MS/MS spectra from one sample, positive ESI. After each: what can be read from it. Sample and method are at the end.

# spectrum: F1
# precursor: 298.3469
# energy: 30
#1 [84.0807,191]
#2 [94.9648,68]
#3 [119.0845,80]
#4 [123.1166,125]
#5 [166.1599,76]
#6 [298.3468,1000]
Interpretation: Tentative composition C20H44N+. This scan alone may not settle the call. The spectrum may be mixed. It comes off at 1.9 min.

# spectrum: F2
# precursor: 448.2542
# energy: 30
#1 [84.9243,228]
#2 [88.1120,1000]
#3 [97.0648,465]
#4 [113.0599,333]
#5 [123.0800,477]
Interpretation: Candidate ion formulas, none certain: C21H38NO9+ 0.81. Assuming C21H38NO9+: fragment formulas: 123.0800 C8H11O+, 113.0599 C6H9O2+, 97.0648 C6H9O+. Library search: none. The spectrum may be mixed. It comes off at 1.9 min.

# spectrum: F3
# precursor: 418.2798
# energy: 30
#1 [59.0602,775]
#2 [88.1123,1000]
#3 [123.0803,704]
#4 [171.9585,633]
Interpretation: Tentative composition C21H40NO7+. This scan alone may not settle the call. The spectrum may be mixed. It comes off at 1.9 min.

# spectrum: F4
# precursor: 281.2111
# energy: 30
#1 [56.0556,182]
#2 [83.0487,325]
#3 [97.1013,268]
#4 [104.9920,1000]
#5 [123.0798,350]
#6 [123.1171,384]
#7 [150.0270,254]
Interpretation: Tentative composition C17H29O3+. This spectrum alone may not be enough to confirm it. The spectrum may be mixed. It comes off at 1.9 min.

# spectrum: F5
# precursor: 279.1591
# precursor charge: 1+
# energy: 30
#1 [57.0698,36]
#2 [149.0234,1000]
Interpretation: [M+H]+ of C16H22O4; a weak lead is Dibutyl phthalate, CCCCOC(=O)c1ccccc1C(=O)OCCCC or something close to it. Likely class: Benzene and substituted derivatives. It comes off at 1.9 min.
Chance of each structure for C16H22O4 [M+H]+: Dibutyl phthalate, CCCCOC(=O)c1ccccc1C(=O)OCCCC, p=0.32; Butyl isobutyl phthalate, CCCCOC(=O)c1ccccc1C(=O)OCC(C)C, p=0.07; Octyl hydrogen phthalate, CCCCCCCCOC(=O)c1ccccc1C(=O)O, p=0.05; Diisobutyl phthalate, CC(C)COC(=O)c1ccccc1C(=O)OCC(C)C, p=0.03; something else, p=0.53

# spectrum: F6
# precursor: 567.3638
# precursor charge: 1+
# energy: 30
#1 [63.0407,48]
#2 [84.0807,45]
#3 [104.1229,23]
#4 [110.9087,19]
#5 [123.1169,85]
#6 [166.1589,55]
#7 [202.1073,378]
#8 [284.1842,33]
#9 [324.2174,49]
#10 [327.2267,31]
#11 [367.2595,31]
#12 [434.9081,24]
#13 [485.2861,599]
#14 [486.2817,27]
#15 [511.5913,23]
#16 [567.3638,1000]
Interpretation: C30H51N2O8+; most likely C30H50N2O8 as [M+H]+. No structure assigned. It comes off at 1.9 min.

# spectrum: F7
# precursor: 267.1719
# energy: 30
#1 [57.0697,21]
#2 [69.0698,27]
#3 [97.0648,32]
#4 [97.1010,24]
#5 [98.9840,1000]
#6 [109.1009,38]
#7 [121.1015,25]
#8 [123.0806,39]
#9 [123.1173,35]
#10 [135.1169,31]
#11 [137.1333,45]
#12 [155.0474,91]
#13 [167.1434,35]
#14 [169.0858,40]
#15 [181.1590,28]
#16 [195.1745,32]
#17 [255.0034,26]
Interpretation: Main product ions: 155.0474 C4H12O4P+, 98.9840 H4O4P+. [M+H]+ of C12H27O4P; best candidate, uncertain: Tributyl phosphate, CCCCOP(=O)(OCCCC)OCCCC. Likely class: Organic phosphoric acids and derivatives. The spectrum may be mixed. It comes off at 1.9 min.
Chance of each structure for C12H27O4P [M+H]+: Tributyl phosphate, CCCCOP(=O)(OCCCC)OCCCC, p=0.66; something else, p=0.34

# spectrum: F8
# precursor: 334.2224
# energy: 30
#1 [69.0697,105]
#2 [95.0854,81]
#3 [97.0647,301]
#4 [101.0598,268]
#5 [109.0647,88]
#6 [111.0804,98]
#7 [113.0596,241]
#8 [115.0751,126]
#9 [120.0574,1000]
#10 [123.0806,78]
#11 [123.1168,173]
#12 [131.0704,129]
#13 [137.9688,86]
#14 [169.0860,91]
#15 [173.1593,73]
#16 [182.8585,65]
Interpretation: Fragments: 113.0596 C6H9O2+, 101.0598 C5H9O2+, 97.0647 C6H9O+. C16H32NO6+; most likely C16H28O6 as [M+NH4]+. No structure assigned. The spectrum may be mixed. It comes off at 1.9 min.

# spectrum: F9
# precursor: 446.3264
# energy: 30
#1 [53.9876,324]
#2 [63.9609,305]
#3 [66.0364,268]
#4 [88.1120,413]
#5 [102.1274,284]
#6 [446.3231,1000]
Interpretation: Tentative composition C27H44NO4+. This scan alone may not settle the call. The spectrum may be mixed. It comes off at 1.9 min.

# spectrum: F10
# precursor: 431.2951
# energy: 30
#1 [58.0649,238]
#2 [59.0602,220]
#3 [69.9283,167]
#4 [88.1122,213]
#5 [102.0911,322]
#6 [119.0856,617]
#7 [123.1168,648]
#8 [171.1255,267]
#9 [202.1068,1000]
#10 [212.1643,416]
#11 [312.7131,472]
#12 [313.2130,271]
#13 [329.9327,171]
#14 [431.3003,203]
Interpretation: Small ions: 123.1168 C9H15+, 119.0856 C9H11+, 102.0911 C5H12NO+, 59.0602 C2H7N2+, 58.0649 C3H8N+. No confident formula. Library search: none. The spectrum may be mixed. It comes off at 1.9 min.

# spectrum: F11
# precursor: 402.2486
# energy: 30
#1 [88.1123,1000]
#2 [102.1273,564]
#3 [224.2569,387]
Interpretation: Tentative composition C20H36NO7+. This scan alone may not settle the call. The spectrum may be mixed. It comes off at 1.9 min.

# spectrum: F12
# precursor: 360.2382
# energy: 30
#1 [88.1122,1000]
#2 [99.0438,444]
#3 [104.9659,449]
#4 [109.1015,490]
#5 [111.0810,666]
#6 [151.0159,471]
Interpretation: Tentative composition C18H34NO6+. This scan alone may not settle the call. The spectrum may be mixed. It comes off at 1.9 min.

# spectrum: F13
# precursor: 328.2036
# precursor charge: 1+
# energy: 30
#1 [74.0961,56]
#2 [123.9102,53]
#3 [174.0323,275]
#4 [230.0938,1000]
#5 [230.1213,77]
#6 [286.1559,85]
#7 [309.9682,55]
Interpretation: Small ions: 74.0961 C4H12N+. Candidate ion formulas, none certain: C17H31NO3P+ 0.13. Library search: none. The spectrum may be mixed. It comes off at 1.9 min.

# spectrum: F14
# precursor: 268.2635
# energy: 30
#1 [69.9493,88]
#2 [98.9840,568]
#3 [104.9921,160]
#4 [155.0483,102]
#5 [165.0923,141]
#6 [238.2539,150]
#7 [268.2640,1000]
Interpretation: Tentative composition C17H34NO+. This scan alone may not settle the call. It comes off at 1.9 min.

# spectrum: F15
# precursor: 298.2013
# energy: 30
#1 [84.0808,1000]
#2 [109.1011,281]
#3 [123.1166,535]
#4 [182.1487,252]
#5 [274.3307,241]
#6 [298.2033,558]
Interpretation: Fragments: 123.1166 C9H15+, 84.0808 C5H10N+. Tentative composition C16H28NO4+. The spectrum may be mixed. It comes off at 1.9 min.

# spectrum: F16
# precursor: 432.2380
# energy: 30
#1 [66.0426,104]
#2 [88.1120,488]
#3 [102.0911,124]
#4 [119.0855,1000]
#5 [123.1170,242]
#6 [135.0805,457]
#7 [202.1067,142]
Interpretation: Tentative composition C24H34NO6+. The spectrum may be mixed. It comes off at 1.9 min.

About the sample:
Species: Caenorhabditis elegans
Mass spectrometer: Thermo Orbitrap ID-X Tribrid
Method: positive mode lipidomics, C18
Time: day 1 adult
Material: whole worms (day 1 adults)
Genotype: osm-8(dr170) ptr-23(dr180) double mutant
Medium: NGM plates with OP50, 51 mM NaCl
Sample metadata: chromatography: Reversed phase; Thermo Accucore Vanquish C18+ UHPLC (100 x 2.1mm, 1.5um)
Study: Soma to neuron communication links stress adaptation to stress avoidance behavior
